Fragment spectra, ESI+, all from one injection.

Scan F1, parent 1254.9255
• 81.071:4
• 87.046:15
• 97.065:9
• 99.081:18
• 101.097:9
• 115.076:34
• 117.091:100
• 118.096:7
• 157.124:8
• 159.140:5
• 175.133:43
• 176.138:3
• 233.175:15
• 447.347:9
[M+NH4]+ of C63H128O22, probably CC(O)COC(C)COC(C)COC(C)COC(C)COC(C)COC(C)COC(C)COC(C)COC(C)COC(C)COC(C)COC(C)COC(C)COC(C)COC(C)COC(C)COC(C)COC(C)COC(C)COC(C)CO. RT 353 s.
Ranked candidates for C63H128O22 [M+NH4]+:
0.77 CC(O)COC(C)COC(C)COC(C)COC(C)COC(C)COC(C)COC(C)COC(C)COC(C)COC(C)COC(C)COC(C)COC(C)COC(C)COC(C)COC(C)COC(C)COC(C)COC(C)COC(C)CO
0.23 not listed

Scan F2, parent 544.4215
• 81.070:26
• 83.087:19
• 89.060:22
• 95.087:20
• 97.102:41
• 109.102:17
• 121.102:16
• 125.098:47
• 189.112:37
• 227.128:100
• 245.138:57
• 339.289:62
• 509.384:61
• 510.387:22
Tentative composition C30H58NO7+. RT 352 s.

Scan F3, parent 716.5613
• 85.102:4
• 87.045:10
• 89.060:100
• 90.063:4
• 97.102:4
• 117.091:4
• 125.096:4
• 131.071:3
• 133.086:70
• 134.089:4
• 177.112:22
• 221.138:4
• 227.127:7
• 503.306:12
Low-mass fragments fit 133.086 C6H13O3+, 89.060 C4H9O2+, 87.045 C4H7O2+. Commonly read as 133.086 (polyethylene glycol unit), 89.060 (polyethylene glycol unit), though other structures fit. No confident formula. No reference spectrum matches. RT 342 s.

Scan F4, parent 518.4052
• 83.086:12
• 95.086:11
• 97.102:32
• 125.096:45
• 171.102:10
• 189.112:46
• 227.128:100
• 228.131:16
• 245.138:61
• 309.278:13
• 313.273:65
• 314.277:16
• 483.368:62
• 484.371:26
Tentative composition C28H56NO7+. RT 352 s.

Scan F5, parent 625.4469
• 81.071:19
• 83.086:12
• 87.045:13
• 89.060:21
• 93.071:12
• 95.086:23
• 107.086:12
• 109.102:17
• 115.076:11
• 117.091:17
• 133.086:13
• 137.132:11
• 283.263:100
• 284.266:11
Tentative composition C39H61O6+. This scan alone may not settle the call. RT 348 s.

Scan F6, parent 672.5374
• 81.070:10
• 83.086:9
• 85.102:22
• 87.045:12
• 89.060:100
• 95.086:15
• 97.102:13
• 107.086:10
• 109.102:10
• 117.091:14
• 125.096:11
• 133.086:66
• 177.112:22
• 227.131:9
Tentative composition C38H74NO8+. This spectrum alone may not be enough to confirm it. RT 340 s.
Ranked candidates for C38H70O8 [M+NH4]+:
0.12 CCCCCCCCCCCCCCCCCCc1ccc(OCCOCCOCCOCCOCCOCCOCCO)cc1
0.88 not listed

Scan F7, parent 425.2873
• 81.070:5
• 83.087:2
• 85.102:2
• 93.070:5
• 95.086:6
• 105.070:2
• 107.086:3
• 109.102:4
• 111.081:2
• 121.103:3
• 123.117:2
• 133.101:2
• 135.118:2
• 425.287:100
[M+Na]+ of C22H42O6, probably Triethylene glycol bis(2-ethylhexanoate), CCCCC(CC)C(=O)OCCOCCOCCOC(=O)C(CC)CCCC. Another ion of the same compound would help confirm this. RT 344 s.

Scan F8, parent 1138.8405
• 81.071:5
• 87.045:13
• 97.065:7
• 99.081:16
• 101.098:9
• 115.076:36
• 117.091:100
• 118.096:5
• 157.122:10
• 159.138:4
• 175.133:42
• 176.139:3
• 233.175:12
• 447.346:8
Tentatively CC(O)COC(C)COC(C)COC(C)COC(C)COC(C)COC(C)COC(C)COC(C)COC(C)COC(C)COC(C)COC(C)COC(C)COC(C)COC(C)COC(C)COC(C)COC(C)CO (C57H116O20, [M+NH4]+). RT 344 s.
Ranked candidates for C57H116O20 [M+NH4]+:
0.62 CC(O)COC(C)COC(C)COC(C)COC(C)COC(C)COC(C)COC(C)COC(C)COC(C)COC(C)COC(C)COC(C)COC(C)COC(C)COC(C)COC(C)COC(C)COC(C)CO
0.38 not listed

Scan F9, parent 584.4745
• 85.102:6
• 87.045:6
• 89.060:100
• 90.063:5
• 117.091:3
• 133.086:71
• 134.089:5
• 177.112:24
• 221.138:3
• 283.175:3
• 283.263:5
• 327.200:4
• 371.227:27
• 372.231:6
[M+NH4]+ of C30H62O9; a weak lead is CCCCCCCCCCCCCCOCCOCCOCCOCCOCCOCCOCCOCCO or something close to it. Likely class: Organooxygen compounds. RT 344 s.
Ranked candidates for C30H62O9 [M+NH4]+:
0.63 CCCCCCCCCCCCCCOCCOCCOCCOCCOCCOCCOCCOCCO
0.37 not listed

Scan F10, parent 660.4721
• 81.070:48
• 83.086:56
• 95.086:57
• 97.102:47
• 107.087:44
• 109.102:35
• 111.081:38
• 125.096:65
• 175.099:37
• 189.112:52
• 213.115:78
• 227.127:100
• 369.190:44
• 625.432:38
Low-mass fragments fit 111.081 C7H11O+, 109.102 C8H13+, 97.102 C7H13+, 95.086 C7H11+, 83.086 C6H11+, 81.070 C6H9+. No confident formula. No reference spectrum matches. RT 351 s.

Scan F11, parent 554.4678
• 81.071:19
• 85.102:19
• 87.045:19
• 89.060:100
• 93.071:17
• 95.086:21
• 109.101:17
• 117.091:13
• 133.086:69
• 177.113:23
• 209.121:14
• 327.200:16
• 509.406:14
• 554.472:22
Low-mass fragments fit 133.086 C6H13O3+, 117.091 C6H13O2+, 109.101 C8H13+, 95.086 C7H11+, 89.060 C4H9O2+, 87.045 C4H7O2+, 85.102 C6H13+. Commonly read as 133.086 (polyethylene glycol unit), 89.060 (polyethylene glycol unit), though other structures fit. No confident formula. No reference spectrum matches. RT 340 s.

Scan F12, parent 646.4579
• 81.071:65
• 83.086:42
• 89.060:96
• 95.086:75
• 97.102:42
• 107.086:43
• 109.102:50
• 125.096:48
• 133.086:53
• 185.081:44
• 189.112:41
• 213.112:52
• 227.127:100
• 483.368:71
Low-mass fragments fit 133.086 C6H13O3+, 109.102 C8H13+, 107.086 C8H11+, 97.102 C7H13+, 95.086 C7H11+, 89.060 C4H9O2+, 83.086 C6H11+, 81.071 C6H9+. Commonly read as 133.086 (polyethylene glycol unit), 89.060 (polyethylene glycol unit), though other structures fit. No confident formula. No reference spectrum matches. RT 351 s.

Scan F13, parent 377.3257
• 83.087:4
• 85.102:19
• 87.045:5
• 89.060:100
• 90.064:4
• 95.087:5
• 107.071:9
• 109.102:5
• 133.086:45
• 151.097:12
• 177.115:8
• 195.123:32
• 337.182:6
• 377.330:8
[M+H]+ of C21H44O5; a weak lead is 2-[2-[2-(2-tridecoxyethoxy)ethoxy]ethoxy]ethanol, CCCCCCCCCCCCCOCCOCCOCCOCCO or something close to it. Likely class: Organooxygen compounds. RT 342 s.
Ranked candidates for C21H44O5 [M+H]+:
0.61 2-[2-[2-(2-tridecoxyethoxy)ethoxy]ethoxy]ethanol, CCCCCCCCCCCCCOCCOCCOCCOCCO
0.39 not listed

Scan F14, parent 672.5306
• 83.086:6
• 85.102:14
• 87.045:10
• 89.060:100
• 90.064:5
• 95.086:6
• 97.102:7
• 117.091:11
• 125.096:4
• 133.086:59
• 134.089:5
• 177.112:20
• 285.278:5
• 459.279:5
Low-mass fragments fit 133.086 C6H13O3+, 117.091 C6H13O2+, 97.102 C7H13+, 95.086 C7H11+, 89.060 C4H9O2+, 87.045 C4H7O2+, 85.102 C6H13+, 83.086 C6H11+. Commonly read as 133.086 (polyethylene glycol unit), 89.060 (polyethylene glycol unit), though other structures fit. No confident formula. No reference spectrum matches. RT 345 s.

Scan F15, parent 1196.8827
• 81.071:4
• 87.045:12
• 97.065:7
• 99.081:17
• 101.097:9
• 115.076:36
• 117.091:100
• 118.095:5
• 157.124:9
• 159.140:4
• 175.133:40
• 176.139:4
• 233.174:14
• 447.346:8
Tentatively CC(O)COC(C)COC(C)COC(C)COC(C)COC(C)COC(C)COC(C)COC(C)COC(C)COC(C)COC(C)COC(C)COC(C)COC(C)COC(C)COC(C)COC(C)COC(C)COC(C)CO (C60H122O21, [M+NH4]+). RT 349 s.
Ranked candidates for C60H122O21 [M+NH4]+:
0.66 CC(O)COC(C)COC(C)COC(C)COC(C)COC(C)COC(C)COC(C)COC(C)COC(C)COC(C)COC(C)COC(C)COC(C)COC(C)COC(C)COC(C)COC(C)COC(C)COC(C)CO
0.34 not listed

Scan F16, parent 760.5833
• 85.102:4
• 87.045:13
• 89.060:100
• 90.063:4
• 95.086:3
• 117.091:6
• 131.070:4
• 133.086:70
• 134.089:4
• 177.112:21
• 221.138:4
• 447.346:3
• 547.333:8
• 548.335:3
Low-mass fragments fit 133.086 C6H13O3+, 117.091 C6H13O2+, 89.060 C4H9O2+, 87.045 C4H7O2+. Commonly read as 133.086 (polyethylene glycol unit), 89.060 (polyethylene glycol unit), though other structures fit. No confident formula. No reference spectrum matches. RT 342 s.

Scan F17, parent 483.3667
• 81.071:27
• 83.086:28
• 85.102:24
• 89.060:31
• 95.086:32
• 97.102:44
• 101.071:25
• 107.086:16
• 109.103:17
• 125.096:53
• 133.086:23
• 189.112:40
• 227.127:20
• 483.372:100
Low-mass fragments fit 133.086 C6H13O3+, 101.071 C4H9N2O+, 97.102 C7H13+, 95.086 C7H11+, 89.060 C4H9O2+, 85.102 C6H13+, 83.086 C6H11+, 81.071 C6H9+. Commonly read as 133.086 (polyethylene glycol unit), 89.060 (polyethylene glycol unit), though other structures fit. No confident formula. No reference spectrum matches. RT 352 s.

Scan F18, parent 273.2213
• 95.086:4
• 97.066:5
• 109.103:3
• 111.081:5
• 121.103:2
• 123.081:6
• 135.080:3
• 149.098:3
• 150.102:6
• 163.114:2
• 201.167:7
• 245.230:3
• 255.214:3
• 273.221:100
Tentative composition C19H29O+. This scan alone may not settle the call. RT 353 s.

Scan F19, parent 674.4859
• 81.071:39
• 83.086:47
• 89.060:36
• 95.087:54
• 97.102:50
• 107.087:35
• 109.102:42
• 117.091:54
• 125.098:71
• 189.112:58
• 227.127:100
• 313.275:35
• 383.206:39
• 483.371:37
Tentative composition C36H68NO10+. This scan alone may not settle the call. RT 353 s.

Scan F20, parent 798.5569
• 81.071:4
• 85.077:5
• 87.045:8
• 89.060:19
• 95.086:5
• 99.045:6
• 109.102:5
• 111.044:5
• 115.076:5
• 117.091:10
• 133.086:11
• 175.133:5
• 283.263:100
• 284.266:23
Tentative composition C40H80NO14+. Another ion of the same compound would help confirm this. RT 348 s.

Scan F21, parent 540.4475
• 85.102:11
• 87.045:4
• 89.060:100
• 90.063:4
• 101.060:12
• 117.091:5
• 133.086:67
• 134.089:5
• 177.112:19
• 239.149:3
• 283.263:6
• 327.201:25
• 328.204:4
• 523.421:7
[M+NH4]+ of C28H58O8; a weak lead is CCCCCCCCCCCCCCOCCOCCOCCOCCOCCOCCOCCO or something close to it. Likely class: Organooxygen compounds. RT 346 s.
Ranked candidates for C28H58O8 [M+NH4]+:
0.58 CCCCCCCCCCCCCCOCCOCCOCCOCCOCCOCCOCCO
0.42 not listed

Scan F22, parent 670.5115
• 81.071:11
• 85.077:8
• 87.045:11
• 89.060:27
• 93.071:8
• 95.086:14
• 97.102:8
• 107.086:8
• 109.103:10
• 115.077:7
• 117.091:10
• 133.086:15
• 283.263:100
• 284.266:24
Likely formula C34H68O11 ([M+NH4]+, ion C34H72NO11+). This scan alone may not settle the call. RT 350 s.
Ranked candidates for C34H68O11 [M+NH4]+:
0.31 CCCCCCCCCCCCCCCC(=O)OCCOCCOCCOCCOCCOCCOCCOCCOCCO
0.69 not listed

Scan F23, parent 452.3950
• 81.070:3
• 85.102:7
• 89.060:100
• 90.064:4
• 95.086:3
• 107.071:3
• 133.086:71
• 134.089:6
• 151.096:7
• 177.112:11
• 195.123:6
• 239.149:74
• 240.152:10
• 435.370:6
Likely CCCCCCCCCCCCCCOCCOCCOCCOCCOCCO or a close isomer (C24H50O6, [M+NH4]+). Likely class: Organooxygen compounds. RT 345 s.
Ranked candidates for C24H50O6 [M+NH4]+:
0.74 CCCCCCCCCCCCCCOCCOCCOCCOCCOCCO
0.26 not listed

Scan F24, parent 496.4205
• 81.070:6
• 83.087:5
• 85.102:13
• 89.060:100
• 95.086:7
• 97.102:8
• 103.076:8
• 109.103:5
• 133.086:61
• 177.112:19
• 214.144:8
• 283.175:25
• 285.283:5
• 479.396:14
Neutral losses: NH3 to 479.396. Tentative composition C26H58NO7+. RT 349 s.
Ranked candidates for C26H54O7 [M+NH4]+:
0.41 3,6,9,12,15,18-Hexaoxadotriacontan-1-ol, CCCCCCCCCCCCCCOCCOCCOCCOCCOCCOCCO
0.59 not listed

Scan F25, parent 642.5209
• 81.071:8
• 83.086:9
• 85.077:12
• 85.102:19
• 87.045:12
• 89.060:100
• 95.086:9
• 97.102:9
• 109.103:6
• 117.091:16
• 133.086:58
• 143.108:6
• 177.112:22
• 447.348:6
Low-mass fragments fit 133.086 C6H13O3+, 117.091 C6H13O2+, 97.102 C7H13+, 89.060 C4H9O2+, 87.045 C4H7O2+, 85.102 C6H13+, 85.077 C4H9N2+, 83.086 C6H11+. Commonly read as 133.086 (polyethylene glycol unit), 89.060 (polyethylene glycol unit), though other structures fit. No confident formula. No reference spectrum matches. RT 353 s.

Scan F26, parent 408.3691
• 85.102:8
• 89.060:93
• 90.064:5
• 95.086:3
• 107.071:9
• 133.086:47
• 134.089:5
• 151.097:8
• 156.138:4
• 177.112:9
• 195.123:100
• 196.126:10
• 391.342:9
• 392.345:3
[M+NH4]+ of C22H46O5; a weak lead is 2-[2-[2-(2-tetradecoxyethoxy)ethoxy]ethoxy]ethanol, CCCCCCCCCCCCCCOCCOCCOCCOCCO or something close to it. Likely class: Organooxygen compounds. RT 345 s.
Ranked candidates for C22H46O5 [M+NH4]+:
0.62 2-[2-[2-(2-tetradecoxyethoxy)ethoxy]ethoxy]ethanol, CCCCCCCCCCCCCCOCCOCCOCCOCCO
0.38 not listed

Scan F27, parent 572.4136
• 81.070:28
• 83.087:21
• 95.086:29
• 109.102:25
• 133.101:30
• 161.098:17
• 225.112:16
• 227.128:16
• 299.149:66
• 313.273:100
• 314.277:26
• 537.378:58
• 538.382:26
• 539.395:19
Neutral losses: H2O + NH3 to 537.378. Tentative composition C31H58NO8+. RT 351 s.

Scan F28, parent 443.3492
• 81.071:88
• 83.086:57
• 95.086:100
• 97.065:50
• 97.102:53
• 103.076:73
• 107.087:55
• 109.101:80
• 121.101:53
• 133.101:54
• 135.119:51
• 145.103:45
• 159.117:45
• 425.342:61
Low-mass fragments fit 133.101 C10H13+, 121.101 C9H13+, 109.101 C8H13+, 103.076 C5H11O2+, 97.102 C7H13+, 97.065 C6H9O+, 95.086 C7H11+, 83.086 C6H11+. No confident formula. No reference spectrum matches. RT 345 s.

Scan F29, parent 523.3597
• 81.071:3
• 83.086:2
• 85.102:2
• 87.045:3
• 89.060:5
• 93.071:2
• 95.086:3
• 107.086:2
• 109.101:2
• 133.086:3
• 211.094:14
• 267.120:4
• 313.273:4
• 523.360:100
Tentative composition C28H52NaO7+. RT 350 s.

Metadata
Listed for the study as a whole: Homo sapiens, environmental samples
Acquired on: Orbitrap (Q-Exactive)
Study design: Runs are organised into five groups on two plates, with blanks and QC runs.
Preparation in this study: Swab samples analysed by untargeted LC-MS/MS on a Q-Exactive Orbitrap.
Material: swab
